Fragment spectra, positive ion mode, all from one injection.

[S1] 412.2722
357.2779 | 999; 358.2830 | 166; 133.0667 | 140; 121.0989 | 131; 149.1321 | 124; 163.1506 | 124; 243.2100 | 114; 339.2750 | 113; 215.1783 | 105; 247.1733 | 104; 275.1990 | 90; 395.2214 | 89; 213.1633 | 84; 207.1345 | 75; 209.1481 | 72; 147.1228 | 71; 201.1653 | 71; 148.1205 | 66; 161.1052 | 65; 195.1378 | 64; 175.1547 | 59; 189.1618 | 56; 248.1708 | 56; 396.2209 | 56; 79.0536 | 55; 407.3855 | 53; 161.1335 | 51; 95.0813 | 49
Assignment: Best ion formula, uncertain: C22H38NO6+. A better scan would help confirm this. Much of the strong signal is not assigned to this ion. Retention 5.9 min.

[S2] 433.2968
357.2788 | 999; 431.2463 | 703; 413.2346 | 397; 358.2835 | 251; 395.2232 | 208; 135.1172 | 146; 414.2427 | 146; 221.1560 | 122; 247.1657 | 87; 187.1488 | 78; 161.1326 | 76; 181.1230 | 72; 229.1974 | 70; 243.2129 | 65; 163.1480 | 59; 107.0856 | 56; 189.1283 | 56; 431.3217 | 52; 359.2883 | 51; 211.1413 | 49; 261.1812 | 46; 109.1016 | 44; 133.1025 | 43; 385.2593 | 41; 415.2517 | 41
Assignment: Best ion formula, uncertain: C26H41O5+. Retention 5.9 min.

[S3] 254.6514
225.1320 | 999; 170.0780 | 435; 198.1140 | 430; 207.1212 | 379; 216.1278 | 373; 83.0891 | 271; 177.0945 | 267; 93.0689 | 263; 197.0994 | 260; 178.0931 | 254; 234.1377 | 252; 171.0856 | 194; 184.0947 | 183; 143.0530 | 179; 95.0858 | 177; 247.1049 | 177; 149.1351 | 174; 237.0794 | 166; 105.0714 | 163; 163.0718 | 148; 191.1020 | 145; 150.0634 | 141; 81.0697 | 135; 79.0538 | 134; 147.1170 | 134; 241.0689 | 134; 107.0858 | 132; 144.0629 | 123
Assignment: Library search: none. Formula: undetermined. Retention 5.9 min.

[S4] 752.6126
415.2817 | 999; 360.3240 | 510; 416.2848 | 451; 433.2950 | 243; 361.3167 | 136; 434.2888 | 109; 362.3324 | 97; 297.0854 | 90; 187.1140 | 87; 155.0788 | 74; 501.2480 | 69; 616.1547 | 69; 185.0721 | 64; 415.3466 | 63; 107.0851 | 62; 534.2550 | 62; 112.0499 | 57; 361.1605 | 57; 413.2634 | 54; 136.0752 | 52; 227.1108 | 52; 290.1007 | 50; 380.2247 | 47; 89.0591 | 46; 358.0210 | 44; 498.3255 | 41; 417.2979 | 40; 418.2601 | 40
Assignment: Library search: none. Formula: undetermined. Small ions: 112.0499 C4H6N3O+, 107.0851 C8H11+. Retention 6.0 min.

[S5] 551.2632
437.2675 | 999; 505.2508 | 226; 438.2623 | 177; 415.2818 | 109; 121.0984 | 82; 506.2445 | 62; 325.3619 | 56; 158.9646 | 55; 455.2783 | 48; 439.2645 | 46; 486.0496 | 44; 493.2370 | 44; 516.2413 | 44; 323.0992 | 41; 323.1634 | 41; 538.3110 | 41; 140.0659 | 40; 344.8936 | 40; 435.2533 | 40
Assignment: Best ion formula, uncertain: C30H40NaO8+. A better scan would help confirm this. Estimated probability 0.76. Retention 6.0 min.
Fragment ions: m/z 435.2533 C28H35O4+ | m/z 438.2623 C24H38O7+•

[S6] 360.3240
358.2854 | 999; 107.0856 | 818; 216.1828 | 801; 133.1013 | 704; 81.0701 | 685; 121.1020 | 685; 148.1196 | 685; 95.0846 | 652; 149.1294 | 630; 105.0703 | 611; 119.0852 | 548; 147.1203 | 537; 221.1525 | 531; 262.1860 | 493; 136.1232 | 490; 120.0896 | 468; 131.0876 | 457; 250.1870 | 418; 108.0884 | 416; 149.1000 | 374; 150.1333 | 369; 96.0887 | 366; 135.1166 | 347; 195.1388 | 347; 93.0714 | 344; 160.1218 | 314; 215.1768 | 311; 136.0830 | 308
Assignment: Best ion formula, uncertain: C24H42NO+. A better scan would help confirm this. Much of the strong signal is not assigned to this ion. Retention 6.0 min.

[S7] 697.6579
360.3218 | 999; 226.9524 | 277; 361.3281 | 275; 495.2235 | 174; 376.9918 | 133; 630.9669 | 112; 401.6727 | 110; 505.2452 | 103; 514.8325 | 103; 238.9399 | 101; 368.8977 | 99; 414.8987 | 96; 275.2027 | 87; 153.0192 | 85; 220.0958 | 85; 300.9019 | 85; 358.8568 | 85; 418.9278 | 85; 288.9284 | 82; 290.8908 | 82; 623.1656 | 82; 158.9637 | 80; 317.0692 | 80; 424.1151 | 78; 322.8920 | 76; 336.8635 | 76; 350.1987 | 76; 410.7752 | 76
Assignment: Best ion formula, uncertain: C44H86N2NaO2+. A better scan would help confirm this. Retention 6.1 min.

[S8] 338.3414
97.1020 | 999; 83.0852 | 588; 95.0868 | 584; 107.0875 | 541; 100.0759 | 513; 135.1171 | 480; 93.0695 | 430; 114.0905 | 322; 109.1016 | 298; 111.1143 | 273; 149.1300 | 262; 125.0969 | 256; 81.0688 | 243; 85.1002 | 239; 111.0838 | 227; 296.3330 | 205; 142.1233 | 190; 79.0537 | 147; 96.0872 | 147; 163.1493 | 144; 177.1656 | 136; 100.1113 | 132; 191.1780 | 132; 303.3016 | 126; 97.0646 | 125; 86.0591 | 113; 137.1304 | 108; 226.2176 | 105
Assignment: C22H44NO+; most likely C22H43NO as [M+H]+. No structure assigned. Estimated probability 0.88. Retention 6.1 min.
Fragment ions: m/z 79.0537 C6H7+ | m/z 83.0852 C6H11+ | m/z 85.1002 C6H13+ | m/z 86.0591 C4H8NO+ | m/z 93.0695 C7H9+ | m/z 97.0646 C6H9O+ | m/z 97.1020 C7H13+ | m/z 100.0759 C5H10NO+ | m/z 100.1113 C6H14N+ | m/z 109.1016 C8H13+ | m/z 114.0905 C6H12NO+ | m/z 125.0969 C8H13O+ | m/z 135.1171 C10H15+ | m/z 142.1233 C8H16NO+ | m/z 226.2176 C14H28NO+

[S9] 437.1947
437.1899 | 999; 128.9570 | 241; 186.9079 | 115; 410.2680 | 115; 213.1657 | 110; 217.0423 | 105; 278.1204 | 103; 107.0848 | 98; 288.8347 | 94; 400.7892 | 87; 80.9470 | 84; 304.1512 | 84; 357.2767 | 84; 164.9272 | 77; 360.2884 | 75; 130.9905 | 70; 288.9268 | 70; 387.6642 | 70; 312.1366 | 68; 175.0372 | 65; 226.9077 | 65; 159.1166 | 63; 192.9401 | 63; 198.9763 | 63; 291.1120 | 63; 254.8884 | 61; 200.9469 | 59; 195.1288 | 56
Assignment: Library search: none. Formula: undetermined. Small ions: 159.1166 C12H15+, 107.0848 C8H11+. Retention 6.1 min.

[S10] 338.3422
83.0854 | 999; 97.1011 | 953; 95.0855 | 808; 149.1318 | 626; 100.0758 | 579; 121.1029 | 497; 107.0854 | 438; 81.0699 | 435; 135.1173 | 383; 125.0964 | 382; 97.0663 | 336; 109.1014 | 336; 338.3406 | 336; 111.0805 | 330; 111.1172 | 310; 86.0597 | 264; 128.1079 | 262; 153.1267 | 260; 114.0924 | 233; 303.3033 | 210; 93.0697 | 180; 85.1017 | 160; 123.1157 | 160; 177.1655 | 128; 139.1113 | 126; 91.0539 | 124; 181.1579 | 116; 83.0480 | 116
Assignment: C22H44NO+; most likely C22H43NO as [M+H]+. No structure assigned. Estimated probability 0.95. Retention 6.5 min.
Fragment ions: m/z 81.0699 C6H9+ | m/z 83.0854 C6H11+ | m/z 85.1017 C6H13+ | m/z 86.0597 C4H8NO+ | m/z 91.0539 C7H7+ | m/z 93.0697 C7H9+ | m/z 95.0855 C7H11+ | m/z 97.1011 C7H13+ | m/z 100.0758 C5H10NO+ | m/z 107.0854 C8H11+ | m/z 109.1014 C8H13+ | m/z 111.0805 C7H11O+ | m/z 111.1172 C8H15+ | m/z 125.0964 C8H13O+ | m/z 128.1079 C7H14NO+ | m/z 135.1173 C10H15+ | m/z 139.1113 C9H15O+ | m/z 149.1318 C11H17+ | m/z 153.1267 C10H17O+ | m/z 181.1579 C12H21O+ | m/z 303.3033 C22H39+ loss of H2O + NH3 | m/z 338.3406 precursor

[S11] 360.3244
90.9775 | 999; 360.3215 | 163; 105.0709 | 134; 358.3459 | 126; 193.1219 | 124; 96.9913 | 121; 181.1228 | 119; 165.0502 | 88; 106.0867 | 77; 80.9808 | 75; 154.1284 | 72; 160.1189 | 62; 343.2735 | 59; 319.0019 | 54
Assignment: Ion formula C22H43NNaO+; adduct and structure open. This ion alone may not settle the call. Much of the strong signal is not assigned to this ion. Retention 6.5 min.

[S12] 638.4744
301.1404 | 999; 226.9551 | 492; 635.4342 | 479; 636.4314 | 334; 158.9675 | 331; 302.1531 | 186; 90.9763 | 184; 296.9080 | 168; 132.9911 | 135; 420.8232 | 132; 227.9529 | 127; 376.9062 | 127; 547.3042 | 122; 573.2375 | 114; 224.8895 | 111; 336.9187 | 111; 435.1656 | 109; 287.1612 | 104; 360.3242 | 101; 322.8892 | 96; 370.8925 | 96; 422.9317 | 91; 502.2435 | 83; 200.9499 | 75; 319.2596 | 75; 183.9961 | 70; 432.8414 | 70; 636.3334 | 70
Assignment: Best ion formula, uncertain: C33H69NO8P+. A better scan would help confirm this. Much of the strong signal is not assigned to this ion. Retention 6.5 min.

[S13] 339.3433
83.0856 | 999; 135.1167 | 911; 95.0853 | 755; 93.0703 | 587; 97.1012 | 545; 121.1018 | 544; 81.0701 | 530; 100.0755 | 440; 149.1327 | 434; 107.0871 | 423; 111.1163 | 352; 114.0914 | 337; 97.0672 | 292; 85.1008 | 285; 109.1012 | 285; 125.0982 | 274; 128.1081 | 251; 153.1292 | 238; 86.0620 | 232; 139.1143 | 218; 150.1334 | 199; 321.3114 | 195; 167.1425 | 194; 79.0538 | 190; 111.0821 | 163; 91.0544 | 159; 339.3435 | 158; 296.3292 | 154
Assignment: Tentatively the lipid FA 22:1 amide (C22H43NO, [M+H]+). The selected precursor is its M+1 isotope peak. Estimated probability 0.61. Retention 6.6 min.

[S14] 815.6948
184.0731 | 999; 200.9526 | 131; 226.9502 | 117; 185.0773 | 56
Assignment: Probably SM 42:1;O2, C47H95N2O6P, as [M+H]+. A better scan would help confirm this. Estimated probability 0.77. Retention 6.6 min.
Fragment ions: m/z 184.0731 C5H15NO4P+

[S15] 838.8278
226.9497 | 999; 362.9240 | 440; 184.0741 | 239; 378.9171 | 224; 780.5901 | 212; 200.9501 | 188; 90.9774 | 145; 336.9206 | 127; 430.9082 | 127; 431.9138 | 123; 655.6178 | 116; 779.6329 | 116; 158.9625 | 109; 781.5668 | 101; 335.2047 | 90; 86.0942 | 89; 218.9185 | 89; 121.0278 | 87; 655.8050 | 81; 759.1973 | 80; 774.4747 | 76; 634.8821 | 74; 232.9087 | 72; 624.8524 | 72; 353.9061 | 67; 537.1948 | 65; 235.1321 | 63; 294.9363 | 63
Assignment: Reads as salt cluster ion (C9H8O17F12P2Na7+). A better scan would help confirm this. Estimated probability 0.74. Retention 6.6 min.

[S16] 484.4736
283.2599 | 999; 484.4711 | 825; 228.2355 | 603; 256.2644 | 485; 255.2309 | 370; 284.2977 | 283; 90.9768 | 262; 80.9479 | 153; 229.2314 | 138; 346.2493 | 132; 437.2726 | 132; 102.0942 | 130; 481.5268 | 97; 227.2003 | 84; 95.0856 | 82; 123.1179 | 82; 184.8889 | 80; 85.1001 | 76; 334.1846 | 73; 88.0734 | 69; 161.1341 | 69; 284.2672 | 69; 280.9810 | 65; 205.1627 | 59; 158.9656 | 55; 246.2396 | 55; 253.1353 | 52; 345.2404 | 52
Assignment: Ion formula C30H62NO3+; adduct and structure open. A better scan would help confirm this. Much of the strong signal is not assigned to this ion. Retention 6.6 min.

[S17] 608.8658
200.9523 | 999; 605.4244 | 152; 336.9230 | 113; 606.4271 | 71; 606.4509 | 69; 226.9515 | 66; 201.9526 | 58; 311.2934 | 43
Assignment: Reads as inorganic or metal-containing ion. A better scan would help confirm this. Estimated probability 0.76. Retention 6.6 min.

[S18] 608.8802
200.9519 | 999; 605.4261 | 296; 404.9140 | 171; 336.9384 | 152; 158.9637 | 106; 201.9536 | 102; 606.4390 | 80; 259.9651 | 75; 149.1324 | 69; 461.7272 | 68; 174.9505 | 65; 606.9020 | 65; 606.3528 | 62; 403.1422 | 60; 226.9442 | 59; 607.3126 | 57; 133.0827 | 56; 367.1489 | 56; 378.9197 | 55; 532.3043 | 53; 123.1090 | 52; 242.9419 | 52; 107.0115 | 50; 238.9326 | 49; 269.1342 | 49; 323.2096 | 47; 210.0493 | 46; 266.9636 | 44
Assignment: Reads as inorganic or metal-containing ion. A better scan would help confirm this. Estimated probability 0.75. Retention 6.6 min.

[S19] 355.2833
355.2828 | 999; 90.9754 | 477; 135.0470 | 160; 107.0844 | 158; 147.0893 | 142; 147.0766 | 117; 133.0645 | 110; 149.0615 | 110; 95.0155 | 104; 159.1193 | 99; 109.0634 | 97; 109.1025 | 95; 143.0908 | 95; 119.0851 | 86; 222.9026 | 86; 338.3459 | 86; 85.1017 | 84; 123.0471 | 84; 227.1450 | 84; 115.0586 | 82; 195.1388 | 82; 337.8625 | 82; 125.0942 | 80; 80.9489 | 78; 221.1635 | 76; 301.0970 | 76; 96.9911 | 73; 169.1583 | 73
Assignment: Best ion formula, uncertain: C21H39O4+. A better scan would help confirm this. Retention 6.7 min.

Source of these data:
MS platform: maXis
Study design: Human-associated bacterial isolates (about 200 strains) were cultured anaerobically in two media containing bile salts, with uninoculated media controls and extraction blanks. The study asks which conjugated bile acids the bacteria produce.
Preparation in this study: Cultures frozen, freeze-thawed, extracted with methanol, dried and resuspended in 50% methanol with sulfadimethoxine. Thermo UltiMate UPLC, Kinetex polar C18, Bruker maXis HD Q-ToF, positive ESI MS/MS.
Medium: fecal culture medium with bile salts
Strain: Propionibacterium acnes HL110PA3
Extract: methanol
Time: 72 h anaerobic incubation
Run type: medium control
Method: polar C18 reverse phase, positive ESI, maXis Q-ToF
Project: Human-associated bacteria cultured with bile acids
